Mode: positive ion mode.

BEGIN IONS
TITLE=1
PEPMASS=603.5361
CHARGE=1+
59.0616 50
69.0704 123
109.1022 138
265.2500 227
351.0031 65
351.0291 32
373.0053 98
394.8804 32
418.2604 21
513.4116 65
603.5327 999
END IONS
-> Fragments with one fitting formula: 109.1022 C8H13+, 69.0704 C5H9+, 59.0616 C2H7N2+. Candidate ion formulas, none certain: C39H71O4+, score 0.35. Retention time: 8.3 min. CE 20.

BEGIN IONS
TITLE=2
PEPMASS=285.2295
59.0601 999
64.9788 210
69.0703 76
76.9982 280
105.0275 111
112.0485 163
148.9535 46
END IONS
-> Fragments with one fitting formula: 112.0485 C4H6N3O+, 69.0703 C5H9+, 59.0601 C2H7N2+. Retention time: 8.3 min. CE 20.

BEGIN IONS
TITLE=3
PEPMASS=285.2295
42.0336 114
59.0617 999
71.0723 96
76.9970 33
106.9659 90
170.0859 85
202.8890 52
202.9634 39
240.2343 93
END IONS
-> Fragments with one fitting formula: 59.0617 C2H7N2+, 42.0336 C2H4N+. Candidate ion formulas, none certain: C14H29N4O2+, score 0.12. Retention time: 8.4 min. CE 20.

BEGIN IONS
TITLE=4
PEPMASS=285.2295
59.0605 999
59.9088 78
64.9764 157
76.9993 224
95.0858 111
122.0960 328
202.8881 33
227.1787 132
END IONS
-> Fragments with one fitting formula: 59.0605 C2H7N2+. Candidate ion formulas, none certain: C19H29N2+, score 0.10. Retention time: 8.7 min. CE 20.

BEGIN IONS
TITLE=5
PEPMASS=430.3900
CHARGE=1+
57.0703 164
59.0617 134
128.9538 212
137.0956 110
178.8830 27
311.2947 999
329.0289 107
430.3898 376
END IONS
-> Fragments with one fitting formula: 59.0617 C2H7N2+, 57.0703 C4H9+. Candidate ion formulas, none certain: C25H52NO4+, score 0.41. Retention time: 8.8 min. CE 20.

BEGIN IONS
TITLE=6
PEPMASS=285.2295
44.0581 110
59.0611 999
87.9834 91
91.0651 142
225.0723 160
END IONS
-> Fragments with one fitting formula: 59.0611 C2H7N2+. Candidate ion formulas, none certain: C19H29N2+, score 0.09. Retention time: 8.8 min. CE 20.

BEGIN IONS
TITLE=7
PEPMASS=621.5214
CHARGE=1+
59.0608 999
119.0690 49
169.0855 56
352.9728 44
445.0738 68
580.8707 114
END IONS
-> Fragments with one fitting formula: 59.0608 C2H7N2+. Candidate ion formulas, none certain: C37H69N2O5+, score 0.09. Retention time: 8.8 min. CE 20.

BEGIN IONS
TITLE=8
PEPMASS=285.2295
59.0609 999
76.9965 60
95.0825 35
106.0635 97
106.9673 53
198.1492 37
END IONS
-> Fragments with one fitting formula: 59.0609 C2H7N2+. Candidate ion formulas, none certain: C19H29N2+, score 0.24. Retention time: 8.9 min. CE 20.

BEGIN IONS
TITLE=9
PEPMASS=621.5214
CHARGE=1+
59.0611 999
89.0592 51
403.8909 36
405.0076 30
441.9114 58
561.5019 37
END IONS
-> Fragments with one fitting formula: 89.0592 C4H9O2+, 59.0611 C2H7N2+. Candidate ion formulas, none certain: C37H69N2O5+, score 0.24. Retention time: 8.9 min. CE 20.

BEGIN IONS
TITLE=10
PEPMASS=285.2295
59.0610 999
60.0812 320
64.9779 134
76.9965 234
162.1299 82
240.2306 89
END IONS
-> Fragments with one fitting formula: 60.0812 C3H10N+, 59.0610 C2H7N2+. Candidate ion formulas, none certain: C14H29N4O2+, score 0.25. Retention time: 9.0 min. CE 20.

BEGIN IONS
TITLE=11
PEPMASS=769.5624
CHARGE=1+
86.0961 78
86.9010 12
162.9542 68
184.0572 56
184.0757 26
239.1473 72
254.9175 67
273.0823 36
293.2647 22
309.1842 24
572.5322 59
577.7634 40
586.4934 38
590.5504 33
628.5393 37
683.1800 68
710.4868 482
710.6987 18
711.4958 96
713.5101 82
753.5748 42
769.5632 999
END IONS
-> Precursor loses C3H9N to 710.4868. Fragments with one fitting formula: 86.0961 C5H12N+. Retention time: 9.1 min. CE 20.

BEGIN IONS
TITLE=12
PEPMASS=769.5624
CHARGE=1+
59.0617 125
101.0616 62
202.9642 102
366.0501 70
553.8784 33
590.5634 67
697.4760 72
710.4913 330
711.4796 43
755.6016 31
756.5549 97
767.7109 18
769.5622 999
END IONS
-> Precursor loses C3H9N to 710.4913. Fragments with one fitting formula: 59.0617 C2H7N2+. Retention time: 9.2 min. CE 20.

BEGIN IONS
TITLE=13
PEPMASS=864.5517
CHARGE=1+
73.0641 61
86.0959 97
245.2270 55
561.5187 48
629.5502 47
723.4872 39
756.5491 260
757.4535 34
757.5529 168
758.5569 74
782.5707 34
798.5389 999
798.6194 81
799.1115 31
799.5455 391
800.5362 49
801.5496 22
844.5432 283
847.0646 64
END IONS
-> Precursor loses HF to 844.5432. Fragments with one fitting formula: 86.0959 C5H12N+. Retention time: 9.3 min. CE 20.

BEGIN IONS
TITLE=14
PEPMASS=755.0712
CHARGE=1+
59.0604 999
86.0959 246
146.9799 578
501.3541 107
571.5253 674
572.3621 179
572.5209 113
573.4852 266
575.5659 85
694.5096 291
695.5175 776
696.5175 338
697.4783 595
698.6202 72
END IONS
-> Fragments with one fitting formula: 86.0959 C5H12N+, 59.0604 C2H7N2+. The spectrum may be mixed. Retention time: 9.3 min. CE 20.

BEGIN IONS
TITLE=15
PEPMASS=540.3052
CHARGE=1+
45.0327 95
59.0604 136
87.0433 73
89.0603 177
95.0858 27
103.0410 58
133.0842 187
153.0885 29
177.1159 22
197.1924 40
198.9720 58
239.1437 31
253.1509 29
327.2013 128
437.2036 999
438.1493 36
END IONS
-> Tentative composition C26H48NNaO7P+. This spectrum alone may not be enough to confirm it. Retention time: 9.3 min. CE 20.
Peak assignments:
m/z 45.0327 C2H5O+
m/z 87.0433 C4H7O2+
m/z 437.2036 C21H35NaO6P+ (C5H13NO lost)

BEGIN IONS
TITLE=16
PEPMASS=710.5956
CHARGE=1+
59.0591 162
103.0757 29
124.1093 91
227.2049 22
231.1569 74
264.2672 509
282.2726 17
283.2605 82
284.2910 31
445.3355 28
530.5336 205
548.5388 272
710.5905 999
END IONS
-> Likely the lipid HexCer 36:1;O2 (C42H81NO8, [M+H-H2O]+). Retention time: 9.3 min. CE 20.
Peak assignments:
m/z 103.0757 C5H11O2+
m/z 231.1569 C12H23O4+
m/z 264.2672 C18H34N+
m/z 283.2605 C18H35O2+
m/z 284.2910 C18H38NO+
m/z 530.5336 C36H68NO+ (C6H12O6 lost)
m/z 548.5388 C36H70NO2+ (C6H10O5 lost)
m/z 710.5905 precursor

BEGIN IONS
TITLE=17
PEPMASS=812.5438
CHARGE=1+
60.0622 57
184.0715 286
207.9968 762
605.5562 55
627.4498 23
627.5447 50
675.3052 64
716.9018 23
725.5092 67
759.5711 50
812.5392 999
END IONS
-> Likely the lipid PS 38:4 (C44H78NO10P, [M+H]+). Retention time: 9.4 min. CE 20.
Peak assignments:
m/z 184.0715 C5H15NO4P+
m/z 605.5562 C39H73O4+
m/z 627.5447 C38H76O4P+ (C6H3NO6 lost)
m/z 725.5092 C41H74O8P+ (C3H5NO2 lost)
m/z 812.5392 precursor

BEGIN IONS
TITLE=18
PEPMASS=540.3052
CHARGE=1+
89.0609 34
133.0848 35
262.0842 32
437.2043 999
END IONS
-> Tentative composition C26H48NNaO7P+. This spectrum alone may not be enough to confirm it. Retention time: 9.5 min. CE 20.
Peak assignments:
m/z 437.2043 C21H35NaO6P+ (C5H13NO lost)

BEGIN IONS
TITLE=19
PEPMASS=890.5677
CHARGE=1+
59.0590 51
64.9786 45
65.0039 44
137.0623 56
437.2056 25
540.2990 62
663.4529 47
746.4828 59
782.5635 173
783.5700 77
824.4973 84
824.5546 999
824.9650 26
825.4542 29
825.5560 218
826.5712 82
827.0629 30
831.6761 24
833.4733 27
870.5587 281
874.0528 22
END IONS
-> Precursor loses HF to 870.5587. Fragments with one fitting formula: 59.0590 C2H7N2+. Retention time: 9.6 min. CE 20.

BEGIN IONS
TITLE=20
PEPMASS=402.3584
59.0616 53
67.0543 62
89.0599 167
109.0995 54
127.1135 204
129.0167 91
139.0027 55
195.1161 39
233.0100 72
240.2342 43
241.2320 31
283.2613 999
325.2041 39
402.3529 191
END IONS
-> Candidate ion formulas, none certain: C23H48NO4+, score 0.83. If C23H48NO4+: main product ions: 283.2613 C18H35O2+, 240.2342 C15H30NO+, 127.1135 C8H15O+, 109.0995 C8H13+, 67.0543 C5H7+. Retention time: 9.6 min. CE 20.

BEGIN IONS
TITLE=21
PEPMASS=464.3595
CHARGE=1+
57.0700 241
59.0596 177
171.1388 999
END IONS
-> Likely Tetraethylene glycol di(2-ethylhexanoate), CCCCC(CC)C(=O)OCCOCCOCCOCCOC(=O)C(CC)CCCC or a close isomer (C24H46O7, [M+NH4]+). Retention time: 9.6 min. CE 20.
Peak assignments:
m/z 57.0700 C4H9+
m/z 171.1388 C10H19O2+
Ranked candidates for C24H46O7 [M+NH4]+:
Tetraethylene glycol di(2-ethylhexanoate), CCCCC(CC)C(=O)OCCOCCOCCOCCOC(=O)C(CC)CCCC: 32%
2-[2-[2-(2-octanoyloxyethoxy)ethoxy]ethoxy]ethyl octanoate, CCCCCCCC(=O)OCCOCCOCCOCCOC(=O)CCCCCCC: 4%
CC(C)CCCCC(=O)OCCOCCOCCOCCOC(=O)CCCCC(C)C: 3%
CCCCCCCC(=O)OCCOCCOCCOCCOC(=O)C(CC)CCCC: 3%
not listed: 58%

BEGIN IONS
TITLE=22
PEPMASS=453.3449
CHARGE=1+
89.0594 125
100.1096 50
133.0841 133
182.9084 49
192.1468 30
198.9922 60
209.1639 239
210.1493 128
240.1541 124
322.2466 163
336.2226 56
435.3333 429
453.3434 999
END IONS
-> Tentative composition C24H45N4O4+. This spectrum alone may not be enough to confirm it. Retention time: 9.6 min. CE 20.
Peak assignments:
m/z 209.1639 C12H21N2O+
m/z 210.1493 C12H20NO2+
m/z 322.2466 C18H32N3O2+ (C6H13NO2 lost)
m/z 435.3333 C24H43N4O3+ (H2O lost)
m/z 453.3434 precursor

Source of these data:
Organism listed for the study: Mesocricetus auratus
MS platform: Agilent 6545 QTOF
Run details: material: Brain; chromatography: Reversed phase; Agilent InfinityLab Poroshell 120 EC-C18 (100 x 3mm,2.7um)
Project: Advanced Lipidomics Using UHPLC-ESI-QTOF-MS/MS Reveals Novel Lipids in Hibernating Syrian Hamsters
